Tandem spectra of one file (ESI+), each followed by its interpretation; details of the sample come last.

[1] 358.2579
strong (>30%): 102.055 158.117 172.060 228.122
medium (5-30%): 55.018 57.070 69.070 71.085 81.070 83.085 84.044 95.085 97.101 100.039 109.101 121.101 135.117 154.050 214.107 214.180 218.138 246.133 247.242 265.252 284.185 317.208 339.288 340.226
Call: Best ion formula, uncertain: C19H36NO5+. RT 417 s.
Fragment ions: 55.018 = C3H3O+ | 57.070 = C4H9+ | 69.070 = C5H9+ | 71.085 = C5H11+ | 81.070 = C6H9+ | 83.085 = C6H11+ | 84.044 = C4H6NO+ | 95.085 = C7H11+ | 97.101 = C7H13+ | 100.039 = C4H6NO2+ | 102.055 = C4H8NO2+ | 109.101 = C8H13+ | 135.117 = C10H15+ | 154.050 = C7H8NO3+ | 158.117 = C8H16NO2+ | 172.060 = C7H10NO4+ | 214.107 = C10H16NO4+ | 214.180 = C12H24NO2+ | 218.138 = C10H20NO4+ | 228.122 = C11H18NO4+ | 246.133 = C11H20NO5+ | 247.242 = C18H31+ | 265.252 = C18H33O+ | 284.185 = C15H26NO4+

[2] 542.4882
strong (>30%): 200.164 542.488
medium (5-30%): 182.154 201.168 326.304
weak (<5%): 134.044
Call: Best ion formula, uncertain: C31H64N3O4+. RT 418 s.
Fragment ions: 134.044 = C4H8NO4+ | 182.154 = C11H20NO+ | 200.164 = C11H22NO2+ | 326.304 = C20H40NO2+ | 542.488 = C31H64N3O4+ precursor

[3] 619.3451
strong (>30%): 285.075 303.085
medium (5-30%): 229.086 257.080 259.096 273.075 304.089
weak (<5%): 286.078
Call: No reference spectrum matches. Candidate ion formulas, none certain: C34H51O10+, score 0.36. RT 419 s.

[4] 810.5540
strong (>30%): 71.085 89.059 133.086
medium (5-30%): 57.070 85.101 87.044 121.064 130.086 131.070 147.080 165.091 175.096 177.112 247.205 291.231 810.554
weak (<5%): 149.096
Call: Tentatively CCCCCCCCCc1ccc(OCCOCCOCCOCCOCCOCCOCCOCCOCCOCCOCCOCCOCCO)cc1 or a related isomer (C41H76O14, [M+NH4]+). RT 420 s.
Ranked candidates for C41H76O14 [M+NH4]+: CCCCCCCCCc1ccc(OCCOCCOCCOCCOCCOCCOCCOCCOCCOCCOCCOCCOCCO)cc1, p=23% | CCCCCCC(C)(C)c1ccc(OCCOCCOCCOCCOCCOCCOCCOCCOCCOCCOCCOCCOCCO)cc1, p=5% | CCC(C)CCC(CC)c1ccc(OCCOCCOCCOCCOCCOCCOCCOCCOCCOCCOCCOCCOCCO)cc1, p=5% | CCCCCC(C)(CC)c1ccc(OCCOCCOCCOCCOCCOCCOCCOCCOCCOCCOCCOCCOCCO)cc1, p=3% | other, p=64%
Fragment ions: 57.070 = C4H9+ | 71.085 = C5H11+ | 85.101 = C6H13+ | 87.044 = C4H7O2+ | 89.059 = C4H9O2+ | 121.064 = C8H9O+ | 131.070 = C6H11O3+ | 133.086 = C6H13O3+ | 147.080 = C10H11O+ | 149.096 = C10H13O+ | 165.091 = C10H13O2+ | 175.096 = C8H15O4+ | 177.112 = C8H17O4+ | 247.205 = C17H27O+ | 291.231 = C19H31O2+ | 810.554 = C41H80NO14+ precursor

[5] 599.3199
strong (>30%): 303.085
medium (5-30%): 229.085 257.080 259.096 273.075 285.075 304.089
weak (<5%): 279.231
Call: Ion C34H47O9+, likely [M+H]+ of C34H46O9; structure open. RT 420 s.
Fragment ions: 229.085 = C14H13O3+ | 257.080 = C15H13O4+ | 259.096 = C15H15O4+ | 273.075 = C15H13O5+ | 279.231 = C18H31O2+ | 285.075 = C16H13O5+ | 303.085 = C16H15O6+

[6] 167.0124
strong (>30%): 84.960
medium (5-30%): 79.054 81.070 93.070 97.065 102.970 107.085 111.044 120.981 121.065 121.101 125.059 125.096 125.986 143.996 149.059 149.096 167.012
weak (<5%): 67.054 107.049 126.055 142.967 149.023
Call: Likely inorganic or metal-containing ion. A better scan would help confirm this. RT 420 s.

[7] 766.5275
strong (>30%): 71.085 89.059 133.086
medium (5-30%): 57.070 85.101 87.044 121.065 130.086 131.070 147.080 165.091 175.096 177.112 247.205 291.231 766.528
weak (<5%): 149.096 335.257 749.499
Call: Tentatively CCCCCCCCCc1ccc(OCCOCCOCCOCCOCCOCCOCCOCCOCCOCCOCCOCCO)cc1 or a related isomer (C39H72O13, [M+NH4]+). RT 420 s.
Ranked candidates for C39H72O13 [M+NH4]+: CCCCCCCCCc1ccc(OCCOCCOCCOCCOCCOCCOCCOCCOCCOCCOCCOCCO)cc1, p=33% | CCCCCCC(C)(C)c1ccc(OCCOCCOCCOCCOCCOCCOCCOCCOCCOCCOCCOCCO)cc1, p=4% | other, p=63%
Fragment ions: 57.070 = C4H9+ | 71.085 = C5H11+ | 85.101 = C6H13+ | 87.044 = C4H7O2+ | 89.059 = C4H9O2+ | 121.065 = C8H9O+ | 131.070 = C6H11O3+ | 133.086 = C6H13O3+ | 147.080 = C10H11O+ | 149.096 = C10H13O+ | 165.091 = C10H13O2+ | 175.096 = C8H15O4+ | 177.112 = C8H17O4+ | 247.205 = C17H27O+ | 291.231 = C19H31O2+ | 335.257 = C21H35O3+ | 766.528 = C39H76NO13+ precursor

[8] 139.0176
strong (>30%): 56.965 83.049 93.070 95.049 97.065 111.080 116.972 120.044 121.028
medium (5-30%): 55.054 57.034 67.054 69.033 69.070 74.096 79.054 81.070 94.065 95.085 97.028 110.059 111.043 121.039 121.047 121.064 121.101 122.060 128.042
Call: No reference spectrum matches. No confident formula. Small ions: 57.034 C3H5O+, 55.054 C4H7+. RT 420 s.

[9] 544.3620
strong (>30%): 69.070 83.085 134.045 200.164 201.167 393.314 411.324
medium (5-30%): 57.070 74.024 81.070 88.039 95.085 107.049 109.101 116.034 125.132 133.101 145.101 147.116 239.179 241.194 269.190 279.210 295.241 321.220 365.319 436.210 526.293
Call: Ion C32H50NO6+, likely [M+H]+ of C32H49NO6; structure open. A better scan would help confirm this. RT 421 s.
Fragment ions: 57.070 = C4H9+ | 69.070 = C5H9+ | 74.024 = C2H4NO2+ | 81.070 = C6H9+ | 83.085 = C6H11+ | 88.039 = C3H6NO2+ | 95.085 = C7H11+ | 107.049 = C7H7O+ | 109.101 = C8H13+ | 116.034 = C4H6NO3+ | 125.132 = C9H17+ | 133.101 = C10H13+ | 134.045 = C4H8NO4+ | 145.101 = C11H13+ | 147.116 = C11H15+ | 200.164 = C11H22NO2+ | 239.179 = C18H23+ | 241.194 = C18H25+ | 269.190 = C19H25O+ | 279.210 = C21H27+ | 295.241 = C22H31+ | 321.220 = C23H29O+ | 365.319 = C27H41+ | 393.314 = C28H41O+ | 411.324 = C28H43O2+

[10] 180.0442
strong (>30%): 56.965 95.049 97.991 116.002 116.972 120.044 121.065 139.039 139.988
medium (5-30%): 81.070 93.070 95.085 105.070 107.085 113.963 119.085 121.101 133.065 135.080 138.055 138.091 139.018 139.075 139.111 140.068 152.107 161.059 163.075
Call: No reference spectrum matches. No confident formula. Small ions: 105.070 C8H9+. RT 423 s.

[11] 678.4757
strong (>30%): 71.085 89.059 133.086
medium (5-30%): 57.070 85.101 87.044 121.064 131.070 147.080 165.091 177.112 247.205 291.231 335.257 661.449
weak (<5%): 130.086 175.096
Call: Tentatively CCCCCCCCCc1ccc(OCCOCCOCCOCCOCCOCCOCCOCCOCCOCCO)cc1 or a related isomer (C35H64O11, [M+NH4]+). Class: Phenol ethers. RT 423 s.
Ranked candidates for C35H64O11 [M+NH4]+: CCCCCCCCCc1ccc(OCCOCCOCCOCCOCCOCCOCCOCCOCCOCCO)cc1, p=18% | CCCCCCC(C)(C)c1ccc(OCCOCCOCCOCCOCCOCCOCCOCCOCCOCCO)cc1, p=14% | CC(C)CC(C)CC(C)c1ccc(OCCOCCOCCOCCOCCOCCOCCOCCOCCOCCO)cc1, p=6% | other, p=62%
Fragment ions: 57.070 = C4H9+ | 71.085 = C5H11+ | 85.101 = C6H13+ | 87.044 = C4H7O2+ | 89.059 = C4H9O2+ | 121.064 = C8H9O+ | 131.070 = C6H11O3+ | 133.086 = C6H13O3+ | 147.080 = C10H11O+ | 165.091 = C10H13O2+ | 175.096 = C8H15O4+ | 177.112 = C8H17O4+ | 247.205 = C17H27O+ | 291.231 = C19H31O2+ | 335.257 = C21H35O3+ | 661.449 = C35H65O11+

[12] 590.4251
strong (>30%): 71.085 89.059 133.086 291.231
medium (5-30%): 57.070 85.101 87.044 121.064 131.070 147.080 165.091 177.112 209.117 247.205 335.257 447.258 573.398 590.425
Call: Tentatively CCCCCCCCCc1ccc(OCCOCCOCCOCCOCCOCCOCCOCCO)cc1 or a related isomer (C31H56O9, [M+NH4]+). Class: Phenol ethers. RT 424 s.
Ranked candidates for C31H56O9 [M+NH4]+: CCCCCCCCCc1ccc(OCCOCCOCCOCCOCCOCCOCCOCCO)cc1, p=30% | CCCCCCC(C)(C)c1ccc(OCCOCCOCCOCCOCCOCCOCCOCCO)cc1, p=20% | other, p=50%
Fragment ions: 57.070 = C4H9+ | 71.085 = C5H11+ | 85.101 = C6H13+ | 87.044 = C4H7O2+ | 121.064 = C8H9O+ | 131.070 = C6H11O3+ | 147.080 = C10H11O+ | 165.091 = C10H13O2+ | 209.117 = C12H17O3+ | 247.205 = C17H27O+ | 291.231 = C19H31O2+ | 447.258 = C22H39O9+ | 573.398 = C31H57O9+ | 590.425 = C31H60NO9+ precursor

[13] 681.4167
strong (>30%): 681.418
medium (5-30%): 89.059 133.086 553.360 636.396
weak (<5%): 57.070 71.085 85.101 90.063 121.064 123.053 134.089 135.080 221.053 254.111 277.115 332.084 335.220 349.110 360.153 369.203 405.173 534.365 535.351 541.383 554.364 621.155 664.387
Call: Ion C36H58N4NaO7+, likely [M+Na]+ of C36H58N4O7; structure open. RT 425 s.
Ranked candidates for C36H58N4O7 [M+Na]+: Fusaristatin A, C=C1NC(=O)C(C)C(CCC(C)C(=O)C=CC(C)=CCCC(C)CCCCCC)OC(=O)C(CCC(N)=O)NC(=O)C(C)CNC1=O, p=48% | other, p=52%
Fragment ions: 57.070 = C4H9+ | 71.085 = C5H11+ | 85.101 = C6H13+ | 121.064 = C8H9O+ | 123.053 = C4H8N2NaO+ | 135.080 = C9H11O+ | 221.053 = C8H10N2NaO4+ | 254.111 = C9H17N3NaO4+ | 277.115 = C12H18N2NaO4+ | 332.084 = C13H15N3NaO6+ | 349.110 = C24H15NO2+• | 360.153 = C16H23N3NaO5+ | 405.173 = C17H26N4NaO6+ | 534.365 = C31H49N3NaO3+ | 636.396 = C35H55N3NaO6+ | 681.418 = C36H58N4NaO7+ precursor

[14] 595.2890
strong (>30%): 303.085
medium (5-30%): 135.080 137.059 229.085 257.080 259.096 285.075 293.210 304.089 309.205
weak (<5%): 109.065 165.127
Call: Best ion formula, uncertain: C34H43O9+. Class: Benzene and substituted derivatives. RT 425 s.
Fragment ions: 109.065 = C7H9O+ | 135.080 = C9H11O+ | 137.059 = C8H9O2+ | 165.127 = C11H17O+ | 229.085 = C14H13O3+ | 257.080 = C15H13O4+ | 259.096 = C15H15O4+ | 285.075 = C16H13O5+ | 293.210 = C18H29O3+ | 303.085 = C16H15O6+ | 309.205 = C18H29O4+

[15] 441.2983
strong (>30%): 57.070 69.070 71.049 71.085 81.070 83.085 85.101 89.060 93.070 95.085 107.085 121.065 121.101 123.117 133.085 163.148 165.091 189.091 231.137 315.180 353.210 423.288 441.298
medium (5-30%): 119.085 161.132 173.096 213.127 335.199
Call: Ion formula C28H41O4+; adduct and structure open. A better scan would help confirm this. RT 425 s.
Fragment ions: 57.070 = C4H9+ | 69.070 = C5H9+ | 71.049 = C4H7O+ | 71.085 = C5H11+ | 81.070 = C6H9+ | 83.085 = C6H11+ | 85.101 = C6H13+ | 93.070 = C7H9+ | 95.085 = C7H11+ | 107.085 = C8H11+ | 119.085 = C9H11+ | 121.065 = C8H9O+ | 123.117 = C9H15+ | 161.132 = C12H17+ | 163.148 = C12H19+ | 165.091 = C10H13O2+ | 173.096 = C12H13O+ | 189.091 = C12H13O2+ | 213.127 = C15H17O+ | 231.137 = C15H19O2+ | 353.210 = C23H29O3+ | 423.288 = C28H39O3+ | 441.298 = C28H41O4+ precursor

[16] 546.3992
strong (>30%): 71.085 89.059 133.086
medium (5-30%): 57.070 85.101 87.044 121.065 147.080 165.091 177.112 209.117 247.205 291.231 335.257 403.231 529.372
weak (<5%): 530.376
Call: Tentatively CCCCCCCCCc1ccc(OCCOCCOCCOCCOCCOCCOCCO)cc1 or a related isomer (C29H52O8, [M+NH4]+). Class: Benzene and substituted derivatives. RT 426 s.
Ranked candidates for C29H52O8 [M+NH4]+: CCCCCCCCCc1ccc(OCCOCCOCCOCCOCCOCCOCCO)cc1, p=22% | CCCCCCC(C)(C)c1ccc(OCCOCCOCCOCCOCCOCCOCCO)cc1, p=18% | other, p=60%
Fragment ions: 57.070 = C4H9+ | 71.085 = C5H11+ | 85.101 = C6H13+ | 87.044 = C4H7O2+ | 121.065 = C8H9O+ | 147.080 = C10H11O+ | 165.091 = C10H13O2+ | 209.117 = C12H17O3+ | 247.205 = C17H27O+ | 291.231 = C19H31O2+ | 403.231 = C20H35O8+ | 529.372 = C29H53O8+

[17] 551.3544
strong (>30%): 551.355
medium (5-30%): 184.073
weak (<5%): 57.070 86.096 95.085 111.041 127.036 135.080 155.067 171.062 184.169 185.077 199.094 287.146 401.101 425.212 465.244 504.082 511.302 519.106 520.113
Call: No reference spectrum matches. No confident formula. Small ions: 135.080 C9H11O+, 95.085 C7H11+, 86.096 C5H12N+. RT 426 s.

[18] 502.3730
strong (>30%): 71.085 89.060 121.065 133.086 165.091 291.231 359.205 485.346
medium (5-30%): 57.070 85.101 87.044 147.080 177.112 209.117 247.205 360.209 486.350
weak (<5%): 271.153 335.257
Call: Tentatively CCCCCCCCCc1ccc(OCCOCCOCCOCCOCCOCCO)cc1 or a related isomer (C27H48O7, [M+NH4]+). Class: Benzene and substituted derivatives. RT 426 s.
Ranked candidates for C27H48O7 [M+NH4]+: CCCCCCC(C)(C)c1ccc(OCCOCCOCCOCCOCCOCCO)cc1, p=21% | CCCCCCCCCc1ccc(OCCOCCOCCOCCOCCOCCO)cc1, p=14% | other, p=65%
Fragment ions: 57.070 = C4H9+ | 71.085 = C5H11+ | 85.101 = C6H13+ | 87.044 = C4H7O2+ | 121.065 = C8H9O+ | 147.080 = C10H11O+ | 165.091 = C10H13O2+ | 209.117 = C12H17O3+ | 247.205 = C17H27O+ | 271.153 = C14H23O5+ | 359.205 = C18H31O7+ | 485.346 = C27H49O7+

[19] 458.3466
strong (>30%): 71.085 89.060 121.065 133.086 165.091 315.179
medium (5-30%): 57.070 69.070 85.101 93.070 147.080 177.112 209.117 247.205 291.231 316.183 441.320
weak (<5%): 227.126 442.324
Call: Tentatively CCCCCCCCCc1ccc(OCCOCCOCCOCCOCCO)cc1 or a related isomer (C25H44O6, [M+NH4]+). Class: Benzene and substituted derivatives. RT 427 s.
Ranked candidates for C25H44O6 [M+NH4]+: CCCCCCC(C)(C)c1ccc(OCCOCCOCCOCCOCCO)cc1, p=28% | CCCCCCCCCc1ccc(OCCOCCOCCOCCOCCO)cc1, p=14% | other, p=58%
Fragment ions: 57.070 = C4H9+ | 69.070 = C5H9+ | 71.085 = C5H11+ | 85.101 = C6H13+ | 93.070 = C7H9+ | 121.065 = C8H9O+ | 147.080 = C10H11O+ | 165.091 = C10H13O2+ | 209.117 = C12H17O3+ | 227.126 = C12H19O4+ | 247.205 = C17H27O+ | 315.179 = C16H27O6+ | 441.320 = C25H45O6+

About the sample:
Sample origin: Alternaria
MS platform: Q Exactive
Study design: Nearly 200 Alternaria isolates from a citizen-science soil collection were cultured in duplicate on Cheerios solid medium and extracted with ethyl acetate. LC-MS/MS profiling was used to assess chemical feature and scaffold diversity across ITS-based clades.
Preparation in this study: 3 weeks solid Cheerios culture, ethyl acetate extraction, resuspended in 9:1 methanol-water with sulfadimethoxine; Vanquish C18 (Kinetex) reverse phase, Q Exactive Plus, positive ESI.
Extract: ethyl acetate
Time: 3 weeks
Method: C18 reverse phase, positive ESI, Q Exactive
Material: fungal culture extract
Study: Chemical and Genetic Fungal Diversity
MassIVE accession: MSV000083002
